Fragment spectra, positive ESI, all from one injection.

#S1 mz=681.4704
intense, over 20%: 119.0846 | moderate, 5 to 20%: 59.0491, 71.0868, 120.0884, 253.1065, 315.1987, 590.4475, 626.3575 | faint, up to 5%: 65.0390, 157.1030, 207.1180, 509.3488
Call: Small ions: 119.0846 C9H11+, 59.0491 C3H7O+. Eluted at 10.6 min.

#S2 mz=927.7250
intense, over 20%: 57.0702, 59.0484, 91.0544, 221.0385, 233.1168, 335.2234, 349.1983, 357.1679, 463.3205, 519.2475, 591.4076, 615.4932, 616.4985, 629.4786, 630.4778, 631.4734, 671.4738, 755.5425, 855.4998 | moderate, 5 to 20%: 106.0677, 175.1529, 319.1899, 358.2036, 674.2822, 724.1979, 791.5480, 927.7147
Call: Small ions: 91.0544 C7H7+, 59.0484 C3H7O+, 57.0702 C4H9+. Possible markers: 91.0544 (benzyl or tropylium). Eluted at 10.6 min.

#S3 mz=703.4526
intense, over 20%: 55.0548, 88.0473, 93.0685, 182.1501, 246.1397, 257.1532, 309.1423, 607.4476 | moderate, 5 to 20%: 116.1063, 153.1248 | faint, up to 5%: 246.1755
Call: Tentative composition C42H64NaO7+. This scan alone may not settle the call. Eluted at 10.6 min.

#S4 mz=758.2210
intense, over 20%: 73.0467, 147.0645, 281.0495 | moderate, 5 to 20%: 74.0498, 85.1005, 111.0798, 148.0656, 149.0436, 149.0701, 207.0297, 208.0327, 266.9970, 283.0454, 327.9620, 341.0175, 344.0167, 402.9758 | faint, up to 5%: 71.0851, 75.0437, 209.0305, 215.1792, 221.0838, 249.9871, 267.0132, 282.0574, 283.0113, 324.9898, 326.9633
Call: Likely siloxane background ion. Confidence 0.95. Eluted at 10.7 min.

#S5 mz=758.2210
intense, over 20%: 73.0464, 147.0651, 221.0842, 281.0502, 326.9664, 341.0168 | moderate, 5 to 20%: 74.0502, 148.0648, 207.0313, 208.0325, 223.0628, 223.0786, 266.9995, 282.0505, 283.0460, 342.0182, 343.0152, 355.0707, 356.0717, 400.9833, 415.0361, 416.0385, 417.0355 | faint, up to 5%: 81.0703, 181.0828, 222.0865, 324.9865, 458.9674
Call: Likely siloxane background ion. Confidence 0.95. Eluted at 10.7 min.

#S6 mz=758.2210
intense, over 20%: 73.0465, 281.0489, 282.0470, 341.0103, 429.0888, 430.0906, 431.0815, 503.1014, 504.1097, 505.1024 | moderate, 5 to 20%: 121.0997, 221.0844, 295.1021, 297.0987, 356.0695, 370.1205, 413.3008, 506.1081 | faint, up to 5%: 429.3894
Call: Likely siloxane background ion. Confidence 0.95. Eluted at 10.8 min.

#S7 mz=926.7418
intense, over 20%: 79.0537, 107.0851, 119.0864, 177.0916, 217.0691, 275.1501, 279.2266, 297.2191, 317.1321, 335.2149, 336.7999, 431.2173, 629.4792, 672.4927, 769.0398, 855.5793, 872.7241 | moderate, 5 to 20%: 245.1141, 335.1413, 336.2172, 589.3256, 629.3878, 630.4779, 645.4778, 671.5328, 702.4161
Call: Small ions: 107.0851 C8H11+, 79.0537 C6H7+. Eluted at 10.6 min.

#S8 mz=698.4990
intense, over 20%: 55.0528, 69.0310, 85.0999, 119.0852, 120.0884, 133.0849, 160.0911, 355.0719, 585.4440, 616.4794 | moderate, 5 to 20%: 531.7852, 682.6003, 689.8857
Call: Tentative composition C42H68NO7+. This scan alone may not settle the call. Eluted at 10.6 min.

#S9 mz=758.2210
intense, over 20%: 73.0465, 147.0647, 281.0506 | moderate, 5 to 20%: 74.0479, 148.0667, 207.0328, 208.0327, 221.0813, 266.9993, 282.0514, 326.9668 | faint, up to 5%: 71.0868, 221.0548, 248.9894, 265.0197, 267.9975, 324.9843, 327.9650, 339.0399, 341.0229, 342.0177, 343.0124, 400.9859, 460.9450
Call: Likely siloxane background ion. Confidence 0.95. Eluted at 10.7 min.

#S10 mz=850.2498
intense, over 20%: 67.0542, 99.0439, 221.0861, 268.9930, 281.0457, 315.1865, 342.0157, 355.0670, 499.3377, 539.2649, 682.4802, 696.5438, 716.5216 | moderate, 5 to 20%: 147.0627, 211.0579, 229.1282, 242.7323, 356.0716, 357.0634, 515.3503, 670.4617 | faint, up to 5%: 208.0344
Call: Likely siloxane background ion. This scan alone may not settle the call. Confidence 0.93. Eluted at 10.7 min.

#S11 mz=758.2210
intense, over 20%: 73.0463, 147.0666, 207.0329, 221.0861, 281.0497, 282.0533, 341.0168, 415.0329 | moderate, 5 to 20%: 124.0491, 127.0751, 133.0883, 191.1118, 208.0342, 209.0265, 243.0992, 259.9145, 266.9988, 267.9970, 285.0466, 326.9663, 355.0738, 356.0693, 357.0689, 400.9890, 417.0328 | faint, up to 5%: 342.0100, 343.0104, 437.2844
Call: Likely siloxane background ion. Confidence 0.95. Eluted at 10.7 min.

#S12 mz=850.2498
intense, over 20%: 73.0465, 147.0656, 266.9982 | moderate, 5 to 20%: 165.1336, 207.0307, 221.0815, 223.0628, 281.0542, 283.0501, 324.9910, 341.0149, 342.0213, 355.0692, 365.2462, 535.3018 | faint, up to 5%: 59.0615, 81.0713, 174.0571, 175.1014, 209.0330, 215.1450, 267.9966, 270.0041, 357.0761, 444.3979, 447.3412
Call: Likely siloxane background ion. Confidence 0.95. Eluted at 10.7 min.

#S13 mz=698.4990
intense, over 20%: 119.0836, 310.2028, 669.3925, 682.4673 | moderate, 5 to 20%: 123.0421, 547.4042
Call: Tentative composition C42H68NO7+. This scan alone may not settle the call. Some main peaks are unassigned, so the spectrum may be mixed. Eluted at 10.6 min.

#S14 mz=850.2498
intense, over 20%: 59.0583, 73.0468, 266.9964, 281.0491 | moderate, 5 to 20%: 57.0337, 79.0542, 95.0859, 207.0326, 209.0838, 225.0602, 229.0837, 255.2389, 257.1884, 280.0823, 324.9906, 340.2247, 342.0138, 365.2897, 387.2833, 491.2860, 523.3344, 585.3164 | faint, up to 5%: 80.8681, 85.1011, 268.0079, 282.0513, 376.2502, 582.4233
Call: Likely siloxane background ion. This scan alone may not settle the call. Confidence 0.93. Eluted at 10.7 min.

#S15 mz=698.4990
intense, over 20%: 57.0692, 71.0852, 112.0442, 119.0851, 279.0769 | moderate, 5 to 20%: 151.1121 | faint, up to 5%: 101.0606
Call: Tentative composition C42H68NO7+. This scan alone may not settle the call. Confidence 0.77. Eluted at 10.6 min.
Peak formulas, by exact mass: 57.0692 C4H9+ | 71.0852 C5H11+ | 119.0851 C9H11+ | 151.1121 C10H15O+

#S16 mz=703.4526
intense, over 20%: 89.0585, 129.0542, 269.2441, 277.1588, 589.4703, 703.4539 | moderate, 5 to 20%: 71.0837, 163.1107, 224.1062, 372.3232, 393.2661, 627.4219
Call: Tentative composition C42H64NaO7+. This scan alone may not settle the call. Eluted at 10.6 min.

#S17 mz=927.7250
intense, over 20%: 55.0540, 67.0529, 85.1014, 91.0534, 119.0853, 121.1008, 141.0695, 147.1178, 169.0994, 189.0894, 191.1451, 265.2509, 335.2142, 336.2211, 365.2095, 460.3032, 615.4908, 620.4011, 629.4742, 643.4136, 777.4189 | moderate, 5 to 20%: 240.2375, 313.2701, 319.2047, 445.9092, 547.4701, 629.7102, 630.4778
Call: Small ions: 141.0695 C11H9+, 121.1008 C9H13+, 119.0853 C9H11+, 91.0534 C7H7+, 85.1014 C6H13+, 55.0540 C4H7+. Possible markers: 91.0534 (benzyl or tropylium). Eluted at 10.6 min.

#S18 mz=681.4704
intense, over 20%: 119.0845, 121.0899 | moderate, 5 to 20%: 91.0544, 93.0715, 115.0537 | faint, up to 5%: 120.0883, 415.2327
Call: Small ions: 115.0537 C9H7+, 91.0544 C7H7+. Eluted at 10.6 min.

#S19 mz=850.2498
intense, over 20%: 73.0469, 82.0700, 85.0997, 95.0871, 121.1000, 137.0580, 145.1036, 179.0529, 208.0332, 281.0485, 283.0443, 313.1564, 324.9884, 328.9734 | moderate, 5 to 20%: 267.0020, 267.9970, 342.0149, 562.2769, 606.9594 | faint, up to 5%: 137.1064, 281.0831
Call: Likely siloxane background ion. This scan alone may not settle the call. Confidence 0.93. Eluted at 10.7 min.

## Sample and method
Organism or sample type: Tunicata
Acquired on: 6545 Q-TOF LC/MS
Preparation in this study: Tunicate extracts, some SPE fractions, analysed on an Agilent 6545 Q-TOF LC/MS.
Method: Agilent 6545 Q-TOF LC/MS
Material: tunicate
Dataset: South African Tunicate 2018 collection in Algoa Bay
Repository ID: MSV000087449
